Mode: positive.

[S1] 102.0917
strong (>30%): 42.0344 [C2H4N+ loss of C3H8O] 43.0548 [C3H7+ loss of C2H5NO]
medium (5-30%): 41.0389 [C3H5+ loss of C2H7NO] 61.0084
weak (<5%): 44.0591 59.0493 61.0621 64.0155
Annotation: Ion formula probably C5H12NO+. Retention 9.1 min.

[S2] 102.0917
strong (>30%): 42.0346 [C2H4N+ loss of C3H8O] 43.0548 [C3H7+ loss of C2H5NO]
medium (5-30%): 41.0395 [C3H5+ loss of C2H7NO] 61.0083
weak (<5%): 44.0583 59.0493 61.0634 64.0165
Annotation: Ion formula probably C5H12NO+. Retention 10.0 min.

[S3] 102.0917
strong (>30%): 42.0347 [C2H4N+ loss of C3H8O] 43.0550 [C3H7+ loss of C2H5NO]
medium (5-30%): 41.0388 [C3H5+ loss of C2H7NO] 61.0085
weak (<5%): 44.0584 59.0491 61.0630 64.0158
Annotation: Ion formula probably C5H12NO+. Retention 9.9 min.

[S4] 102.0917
strong (>30%): 42.0342 [C2H4N+ loss of C3H8O] 43.0546 [C3H7+ loss of C2H5NO]
medium (5-30%): 41.0386 [C3H5+ loss of C2H7NO] 61.0074
weak (<5%): 44.0581 59.0479 61.0621 64.0155
Annotation: Ion formula probably C5H12NO+. Retention 8.9 min.

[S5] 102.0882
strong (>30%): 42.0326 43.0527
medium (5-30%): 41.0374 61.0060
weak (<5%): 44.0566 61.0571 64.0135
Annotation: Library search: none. Formula: undetermined. Low-mass fragments fit 42.0326 C2H4N+. Retention 8.4 min.

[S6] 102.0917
strong (>30%): 42.0345 [C2H4N+ loss of C3H8O] 43.0548 [C3H7+ loss of C2H5NO]
medium (5-30%): 41.0389 [C3H5+ loss of C2H7NO] 61.0077
weak (<5%): 44.0581 59.0499 61.0629 64.0161
Annotation: Ion formula probably C5H12NO+. Retention 8.9 min.

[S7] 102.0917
strong (>30%): 42.0345 [C2H4N+ loss of C3H8O] 43.0551 [C3H7+ loss of C2H5NO]
medium (5-30%): 41.0390 [C3H5+ loss of C2H7NO] 61.0087
weak (<5%): 44.0583 59.0494 61.0642 64.0157
Annotation: Ion formula probably C5H12NO+. Retention 10.7 min.

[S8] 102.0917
strong (>30%): 42.0347 [C2H4N+ loss of C3H8O] 43.0549 [C3H7+ loss of C2H5NO]
medium (5-30%): 41.0394 [C3H5+ loss of C2H7NO] 61.0081
weak (<5%): 44.0585 59.0489 61.0628 64.0160
Annotation: Ion formula probably C5H12NO+. Retention 9.7 min.

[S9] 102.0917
strong (>30%): 42.0350 43.0549 [C3H7+ loss of C2H5NO]
medium (5-30%): 41.0393 [C3H5+ loss of C2H7NO] 61.0084
weak (<5%): 44.0583 61.0644 64.0169
Annotation: Ion formula probably C5H12NO+. Retention 9.4 min.

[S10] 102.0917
strong (>30%): 42.0345 [C2H4N+ loss of C3H8O] 43.0552 [C3H7+ loss of C2H5NO]
medium (5-30%): 41.0395 [C3H5+ loss of C2H7NO] 61.0085
weak (<5%): 44.0582 59.0494 61.0630 64.0157 84.0786
Annotation: Ion formula probably C5H12NO+. Retention 10.6 min.

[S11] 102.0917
strong (>30%): 42.0344 [C2H4N+ loss of C3H8O] 43.0549 [C3H7+ loss of C2H5NO]
medium (5-30%): 41.0389 [C3H5+ loss of C2H7NO] 61.0080
weak (<5%): 44.0574 59.0488 61.0613 64.0163
Annotation: Ion formula probably C5H12NO+. Retention 9.8 min.

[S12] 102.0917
strong (>30%): 42.0347 [C2H4N+ loss of C3H8O] 43.0551 [C3H7+ loss of C2H5NO]
medium (5-30%): 41.0395 [C3H5+ loss of C2H7NO] 61.0089
weak (<5%): 44.0584 61.0628 64.0157
Annotation: Ion formula probably C5H12NO+. Retention 10.1 min.

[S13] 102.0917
strong (>30%): 42.0347 [C2H4N+ loss of C3H8O] 43.0549 [C3H7+ loss of C2H5NO]
medium (5-30%): 41.0389 [C3H5+ loss of C2H7NO] 61.0079
weak (<5%): 40.9948 44.0578 59.0488 61.0667 64.0147
Annotation: Ion formula probably C5H12NO+. Retention 9.5 min.

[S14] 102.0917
strong (>30%): 42.0349 43.0550 [C3H7+ loss of C2H5NO]
medium (5-30%): 41.0395 [C3H5+ loss of C2H7NO] 61.0089
weak (<5%): 40.9970 44.0581 61.0657 64.0150
Annotation: Ion formula probably C5H12NO+. Retention 10.2 min.

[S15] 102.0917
strong (>30%): 42.0346 [C2H4N+ loss of C3H8O] 43.0548 [C3H7+ loss of C2H5NO]
medium (5-30%): 41.0391 [C3H5+ loss of C2H7NO] 44.0575 61.0079
weak (<5%): 59.0502 61.0638 62.0286 64.0159
Annotation: Ion formula probably C5H12NO+. Retention 9.4 min.

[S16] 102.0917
strong (>30%): 42.0346 [C2H4N+ loss of C3H8O] 43.0547 [C3H7+ loss of C2H5NO]
medium (5-30%): 41.0391 [C3H5+ loss of C2H7NO] 61.0079
weak (<5%): 44.0586 59.0493 61.0620 64.0161
Annotation: Ion formula probably C5H12NO+. Retention 9.3 min.

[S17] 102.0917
strong (>30%): 42.0346 [C2H4N+ loss of C3H8O] 43.0552 [C3H7+ loss of C2H5NO]
medium (5-30%): 41.0395 [C3H5+ loss of C2H7NO] 61.0084
weak (<5%): 44.0584 59.0491 61.0646 64.0169 84.0810
Annotation: Ion formula probably C5H12NO+. Retention 10.4 min.

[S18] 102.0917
strong (>30%): 42.0347 [C2H4N+ loss of C3H8O] 43.0549 [C3H7+ loss of C2H5NO]
medium (5-30%): 41.0398 44.0574 61.0080
weak (<5%): 59.0494 61.0640 64.0173
Annotation: Ion formula probably C5H12NO+. Retention 10.4 min.

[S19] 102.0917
strong (>30%): 42.0346 [C2H4N+ loss of C3H8O] 43.0550 [C3H7+ loss of C2H5NO]
medium (5-30%): 41.0394 [C3H5+ loss of C2H7NO] 61.0085
weak (<5%): 44.0587 59.0504 64.0171
Annotation: Ion formula probably C5H12NO+. Retention 10.0 min.

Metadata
Sample origin: Fraxinus excelsior
Mass spectrometer: 6520 Q-TOF LC/MS (Agilent)
Material: leaf
Health: high susceptibility to ash dieback
Genotype: tree genotype I
Extract: 80% methanol
Title: MetaboLights MTBLS372 - GNPS Metabolomic profiling of Fraxinus excelsior genotypes tolerant or susceptible to ash dieback disease reveals changes in iridoid glycosides
Keywords: Fraxinus excelsior
